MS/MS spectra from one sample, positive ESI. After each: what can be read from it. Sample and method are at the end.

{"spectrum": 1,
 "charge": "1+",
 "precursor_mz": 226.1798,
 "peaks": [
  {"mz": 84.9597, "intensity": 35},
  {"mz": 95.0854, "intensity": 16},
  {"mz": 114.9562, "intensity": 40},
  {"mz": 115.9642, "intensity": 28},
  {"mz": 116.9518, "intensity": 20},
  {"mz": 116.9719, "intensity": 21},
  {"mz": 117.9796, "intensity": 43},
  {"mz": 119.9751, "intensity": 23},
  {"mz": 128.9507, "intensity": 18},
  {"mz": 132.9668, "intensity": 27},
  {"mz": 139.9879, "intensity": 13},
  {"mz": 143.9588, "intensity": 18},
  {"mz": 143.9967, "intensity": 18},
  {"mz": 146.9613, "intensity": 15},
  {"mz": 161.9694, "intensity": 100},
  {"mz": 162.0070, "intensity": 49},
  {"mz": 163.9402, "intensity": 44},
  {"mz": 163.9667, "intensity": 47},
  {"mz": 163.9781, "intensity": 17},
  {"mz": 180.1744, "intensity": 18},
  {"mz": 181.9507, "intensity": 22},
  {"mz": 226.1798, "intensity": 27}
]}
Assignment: Unassigned. Retention 21 s.

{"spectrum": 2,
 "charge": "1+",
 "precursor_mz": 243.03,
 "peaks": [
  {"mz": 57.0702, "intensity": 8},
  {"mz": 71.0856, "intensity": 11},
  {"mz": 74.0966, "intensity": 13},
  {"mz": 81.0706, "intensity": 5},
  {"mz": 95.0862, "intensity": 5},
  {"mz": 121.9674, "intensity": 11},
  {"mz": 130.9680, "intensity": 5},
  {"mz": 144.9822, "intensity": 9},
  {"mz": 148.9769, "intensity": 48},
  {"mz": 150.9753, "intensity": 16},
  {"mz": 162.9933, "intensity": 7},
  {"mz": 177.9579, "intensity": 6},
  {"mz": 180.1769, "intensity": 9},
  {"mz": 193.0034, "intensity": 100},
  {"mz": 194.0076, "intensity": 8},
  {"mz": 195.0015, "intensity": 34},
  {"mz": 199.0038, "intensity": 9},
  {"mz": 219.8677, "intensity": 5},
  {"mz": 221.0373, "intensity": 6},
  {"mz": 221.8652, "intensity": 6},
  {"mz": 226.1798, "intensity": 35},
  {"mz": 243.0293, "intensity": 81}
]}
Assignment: Likely metal adduct ion. Retention 13 s.

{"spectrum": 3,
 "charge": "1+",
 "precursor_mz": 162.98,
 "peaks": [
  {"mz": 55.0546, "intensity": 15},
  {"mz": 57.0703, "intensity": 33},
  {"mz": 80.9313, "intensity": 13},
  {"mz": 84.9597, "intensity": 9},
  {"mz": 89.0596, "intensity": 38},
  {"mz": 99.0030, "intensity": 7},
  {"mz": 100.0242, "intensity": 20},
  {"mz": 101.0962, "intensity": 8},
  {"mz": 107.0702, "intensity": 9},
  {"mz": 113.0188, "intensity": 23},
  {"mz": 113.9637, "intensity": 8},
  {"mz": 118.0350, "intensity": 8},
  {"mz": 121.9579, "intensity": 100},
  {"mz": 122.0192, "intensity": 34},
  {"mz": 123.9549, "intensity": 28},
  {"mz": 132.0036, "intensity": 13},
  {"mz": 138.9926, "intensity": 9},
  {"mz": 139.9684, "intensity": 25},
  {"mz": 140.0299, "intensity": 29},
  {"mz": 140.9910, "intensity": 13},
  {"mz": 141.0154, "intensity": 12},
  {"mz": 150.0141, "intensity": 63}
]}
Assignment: Not annotated. Retention 19 s.

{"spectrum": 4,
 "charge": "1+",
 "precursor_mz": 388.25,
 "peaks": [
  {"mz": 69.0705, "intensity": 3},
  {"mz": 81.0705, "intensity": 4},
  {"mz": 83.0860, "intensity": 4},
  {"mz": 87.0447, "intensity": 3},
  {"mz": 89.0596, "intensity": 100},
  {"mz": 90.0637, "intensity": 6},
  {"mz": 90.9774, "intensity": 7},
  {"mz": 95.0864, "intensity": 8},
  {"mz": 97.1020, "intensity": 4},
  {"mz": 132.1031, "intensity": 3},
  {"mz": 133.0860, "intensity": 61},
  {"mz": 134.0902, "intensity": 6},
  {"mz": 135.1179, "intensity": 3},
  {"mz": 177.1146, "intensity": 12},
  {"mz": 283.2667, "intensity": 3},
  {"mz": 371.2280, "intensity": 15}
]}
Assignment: No confident match or formula. Retention 14 s.

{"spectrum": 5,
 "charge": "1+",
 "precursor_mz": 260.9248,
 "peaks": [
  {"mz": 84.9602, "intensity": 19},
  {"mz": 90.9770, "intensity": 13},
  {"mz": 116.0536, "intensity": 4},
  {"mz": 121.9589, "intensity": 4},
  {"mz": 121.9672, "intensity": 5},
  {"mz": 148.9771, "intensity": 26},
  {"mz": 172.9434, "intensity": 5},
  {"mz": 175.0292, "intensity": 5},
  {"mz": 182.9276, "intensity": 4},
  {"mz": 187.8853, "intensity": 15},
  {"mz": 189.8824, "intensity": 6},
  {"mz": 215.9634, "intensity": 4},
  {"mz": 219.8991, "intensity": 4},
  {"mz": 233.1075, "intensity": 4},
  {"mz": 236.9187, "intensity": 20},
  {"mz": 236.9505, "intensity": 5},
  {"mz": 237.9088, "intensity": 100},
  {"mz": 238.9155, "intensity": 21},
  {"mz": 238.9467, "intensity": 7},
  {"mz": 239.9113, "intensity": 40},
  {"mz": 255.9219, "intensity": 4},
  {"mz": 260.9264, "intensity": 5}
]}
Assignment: Likely inorganic or metal-containing ion. Retention 21 s.

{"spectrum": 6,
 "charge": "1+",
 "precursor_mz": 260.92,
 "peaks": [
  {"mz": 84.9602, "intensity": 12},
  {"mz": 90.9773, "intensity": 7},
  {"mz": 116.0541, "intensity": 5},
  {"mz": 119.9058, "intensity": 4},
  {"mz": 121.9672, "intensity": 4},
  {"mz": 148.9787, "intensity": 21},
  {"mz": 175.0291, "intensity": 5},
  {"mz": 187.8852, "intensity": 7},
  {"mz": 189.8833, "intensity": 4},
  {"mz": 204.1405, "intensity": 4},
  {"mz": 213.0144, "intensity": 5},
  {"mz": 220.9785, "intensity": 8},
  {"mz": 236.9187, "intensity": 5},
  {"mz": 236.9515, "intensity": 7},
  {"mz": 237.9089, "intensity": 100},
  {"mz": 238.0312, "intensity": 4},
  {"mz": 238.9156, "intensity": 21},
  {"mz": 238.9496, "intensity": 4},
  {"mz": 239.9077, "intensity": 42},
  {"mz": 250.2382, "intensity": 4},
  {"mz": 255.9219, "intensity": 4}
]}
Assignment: Likely inorganic or metal-containing ion. Retention 9 s.

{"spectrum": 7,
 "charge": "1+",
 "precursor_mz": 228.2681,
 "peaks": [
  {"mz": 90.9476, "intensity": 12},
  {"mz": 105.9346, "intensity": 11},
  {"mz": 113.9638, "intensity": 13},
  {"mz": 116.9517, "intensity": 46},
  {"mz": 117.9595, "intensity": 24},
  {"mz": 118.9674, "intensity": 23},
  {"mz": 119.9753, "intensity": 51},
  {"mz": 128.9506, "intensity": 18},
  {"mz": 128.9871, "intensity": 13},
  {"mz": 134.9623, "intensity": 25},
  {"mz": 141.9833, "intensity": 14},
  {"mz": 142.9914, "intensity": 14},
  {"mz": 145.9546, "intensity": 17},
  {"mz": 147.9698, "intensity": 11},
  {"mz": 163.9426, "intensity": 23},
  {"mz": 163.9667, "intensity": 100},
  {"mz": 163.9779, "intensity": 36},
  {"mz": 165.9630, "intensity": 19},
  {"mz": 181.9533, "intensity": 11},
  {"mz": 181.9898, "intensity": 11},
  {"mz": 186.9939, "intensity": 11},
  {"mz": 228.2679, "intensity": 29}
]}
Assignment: Unassigned. Retention 15 s.

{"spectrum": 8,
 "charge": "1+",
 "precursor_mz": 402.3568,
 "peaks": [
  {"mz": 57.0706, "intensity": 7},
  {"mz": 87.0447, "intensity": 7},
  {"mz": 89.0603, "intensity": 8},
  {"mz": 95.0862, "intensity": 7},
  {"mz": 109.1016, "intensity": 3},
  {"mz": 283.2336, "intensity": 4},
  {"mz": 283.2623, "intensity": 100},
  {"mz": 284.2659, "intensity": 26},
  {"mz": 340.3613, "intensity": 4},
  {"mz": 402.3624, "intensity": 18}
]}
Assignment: Unassigned. Retention 14 s.

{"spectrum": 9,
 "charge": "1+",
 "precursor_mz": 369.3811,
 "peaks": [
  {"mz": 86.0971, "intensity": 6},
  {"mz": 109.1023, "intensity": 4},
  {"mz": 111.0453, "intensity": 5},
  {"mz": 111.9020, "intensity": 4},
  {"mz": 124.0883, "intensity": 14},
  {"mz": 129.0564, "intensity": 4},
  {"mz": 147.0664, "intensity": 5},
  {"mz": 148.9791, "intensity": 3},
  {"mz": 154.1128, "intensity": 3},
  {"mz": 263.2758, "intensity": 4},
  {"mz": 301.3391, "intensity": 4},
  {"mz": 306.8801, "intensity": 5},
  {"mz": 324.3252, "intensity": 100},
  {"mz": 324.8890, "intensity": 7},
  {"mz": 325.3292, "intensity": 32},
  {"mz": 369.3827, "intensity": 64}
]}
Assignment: No annotation. Retention 20 s.

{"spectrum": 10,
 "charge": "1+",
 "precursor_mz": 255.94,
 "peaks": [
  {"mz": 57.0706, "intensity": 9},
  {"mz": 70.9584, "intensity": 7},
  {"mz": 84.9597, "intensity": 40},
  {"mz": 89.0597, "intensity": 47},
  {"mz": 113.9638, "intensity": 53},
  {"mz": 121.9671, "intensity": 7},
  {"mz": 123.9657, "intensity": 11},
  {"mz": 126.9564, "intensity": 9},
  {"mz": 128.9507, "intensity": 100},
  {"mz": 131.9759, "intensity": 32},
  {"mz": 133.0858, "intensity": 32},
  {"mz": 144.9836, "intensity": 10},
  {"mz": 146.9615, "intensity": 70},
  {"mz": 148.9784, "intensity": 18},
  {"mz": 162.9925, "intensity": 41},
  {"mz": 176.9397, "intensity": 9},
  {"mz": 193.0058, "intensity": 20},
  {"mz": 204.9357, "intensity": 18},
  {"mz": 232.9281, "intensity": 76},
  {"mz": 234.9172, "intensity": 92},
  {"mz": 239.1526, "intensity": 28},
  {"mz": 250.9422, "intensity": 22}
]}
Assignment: Likely inorganic or metal-containing ion. This scan alone may not settle the call. Retention 19 s.

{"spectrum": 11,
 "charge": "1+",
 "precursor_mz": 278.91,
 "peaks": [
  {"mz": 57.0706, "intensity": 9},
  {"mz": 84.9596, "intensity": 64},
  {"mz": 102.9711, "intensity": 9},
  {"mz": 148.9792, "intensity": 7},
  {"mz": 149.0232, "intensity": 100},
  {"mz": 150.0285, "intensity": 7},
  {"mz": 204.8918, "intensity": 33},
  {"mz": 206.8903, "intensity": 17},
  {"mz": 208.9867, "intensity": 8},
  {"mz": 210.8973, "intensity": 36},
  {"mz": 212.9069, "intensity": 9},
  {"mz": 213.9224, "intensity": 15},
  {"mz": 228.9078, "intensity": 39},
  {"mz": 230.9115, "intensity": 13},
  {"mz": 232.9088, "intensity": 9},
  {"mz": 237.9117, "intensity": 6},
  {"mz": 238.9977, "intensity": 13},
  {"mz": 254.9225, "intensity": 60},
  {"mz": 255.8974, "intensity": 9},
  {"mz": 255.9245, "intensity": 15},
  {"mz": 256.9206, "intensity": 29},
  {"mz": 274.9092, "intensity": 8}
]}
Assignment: Likely inorganic or metal-containing ion. Retention 17 s.

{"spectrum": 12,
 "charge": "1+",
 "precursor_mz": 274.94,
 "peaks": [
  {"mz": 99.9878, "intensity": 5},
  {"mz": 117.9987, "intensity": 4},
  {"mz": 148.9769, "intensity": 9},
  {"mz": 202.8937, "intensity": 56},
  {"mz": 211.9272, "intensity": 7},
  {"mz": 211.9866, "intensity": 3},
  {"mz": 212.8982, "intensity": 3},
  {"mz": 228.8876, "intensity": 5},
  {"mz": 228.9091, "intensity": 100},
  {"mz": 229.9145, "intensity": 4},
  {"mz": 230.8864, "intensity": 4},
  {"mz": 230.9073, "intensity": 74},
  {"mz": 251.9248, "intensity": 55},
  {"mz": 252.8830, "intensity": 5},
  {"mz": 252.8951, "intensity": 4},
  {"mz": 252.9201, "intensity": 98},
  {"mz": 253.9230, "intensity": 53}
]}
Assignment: Likely inorganic or metal-containing ion. Retention 13 s.

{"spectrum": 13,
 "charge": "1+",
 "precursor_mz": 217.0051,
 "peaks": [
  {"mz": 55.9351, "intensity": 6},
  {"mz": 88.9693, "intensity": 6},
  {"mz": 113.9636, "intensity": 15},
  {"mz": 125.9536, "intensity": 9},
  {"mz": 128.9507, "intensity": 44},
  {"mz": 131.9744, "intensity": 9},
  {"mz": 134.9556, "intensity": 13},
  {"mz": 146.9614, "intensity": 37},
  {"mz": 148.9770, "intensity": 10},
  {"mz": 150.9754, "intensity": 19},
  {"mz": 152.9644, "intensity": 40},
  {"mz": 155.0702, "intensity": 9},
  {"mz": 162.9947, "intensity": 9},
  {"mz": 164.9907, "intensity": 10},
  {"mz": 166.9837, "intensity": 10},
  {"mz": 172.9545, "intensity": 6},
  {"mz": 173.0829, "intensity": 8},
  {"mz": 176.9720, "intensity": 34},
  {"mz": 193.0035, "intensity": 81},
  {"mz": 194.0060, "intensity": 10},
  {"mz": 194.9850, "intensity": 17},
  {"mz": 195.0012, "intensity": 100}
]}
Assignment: Likely inorganic or metal-containing ion. Retention 20 s.

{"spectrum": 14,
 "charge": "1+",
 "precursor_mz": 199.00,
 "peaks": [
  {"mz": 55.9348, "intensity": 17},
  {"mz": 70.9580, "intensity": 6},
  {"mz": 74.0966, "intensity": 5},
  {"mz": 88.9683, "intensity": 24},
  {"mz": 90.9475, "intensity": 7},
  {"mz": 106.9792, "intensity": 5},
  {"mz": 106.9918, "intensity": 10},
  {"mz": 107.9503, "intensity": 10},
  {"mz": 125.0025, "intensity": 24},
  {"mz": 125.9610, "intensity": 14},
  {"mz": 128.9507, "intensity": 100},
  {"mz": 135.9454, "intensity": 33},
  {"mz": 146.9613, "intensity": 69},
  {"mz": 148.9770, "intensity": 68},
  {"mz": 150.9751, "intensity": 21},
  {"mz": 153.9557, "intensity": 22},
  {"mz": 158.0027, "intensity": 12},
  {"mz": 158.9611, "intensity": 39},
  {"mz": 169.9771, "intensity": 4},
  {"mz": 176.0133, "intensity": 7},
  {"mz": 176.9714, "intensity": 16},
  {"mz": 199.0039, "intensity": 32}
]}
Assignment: Likely inorganic or metal-containing ion. Retention 12 s.

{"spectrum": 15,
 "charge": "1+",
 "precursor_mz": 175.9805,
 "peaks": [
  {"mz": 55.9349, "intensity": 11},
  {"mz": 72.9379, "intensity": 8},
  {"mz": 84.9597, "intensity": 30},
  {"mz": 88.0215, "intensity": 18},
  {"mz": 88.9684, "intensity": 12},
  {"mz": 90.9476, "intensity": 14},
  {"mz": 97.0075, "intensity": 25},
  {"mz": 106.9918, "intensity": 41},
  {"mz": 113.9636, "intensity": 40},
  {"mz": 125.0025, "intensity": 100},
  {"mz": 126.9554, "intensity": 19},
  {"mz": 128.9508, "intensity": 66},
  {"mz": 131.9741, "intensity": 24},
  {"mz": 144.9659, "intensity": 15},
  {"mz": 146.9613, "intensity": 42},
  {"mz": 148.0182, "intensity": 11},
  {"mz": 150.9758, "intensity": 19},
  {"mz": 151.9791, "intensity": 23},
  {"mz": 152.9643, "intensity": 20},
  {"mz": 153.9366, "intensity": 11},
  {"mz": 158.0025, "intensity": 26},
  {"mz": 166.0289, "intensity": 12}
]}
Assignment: Likely inorganic or metal-containing ion. Retention 17 s.

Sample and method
Instrument: Q Exactive
Preparation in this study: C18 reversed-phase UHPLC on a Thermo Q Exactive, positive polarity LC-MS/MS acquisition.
Run type: pooled QC
Method: C18 RP-UHPLC, positive mode, Q Exactive
Study: ONR HumanStudy
Repository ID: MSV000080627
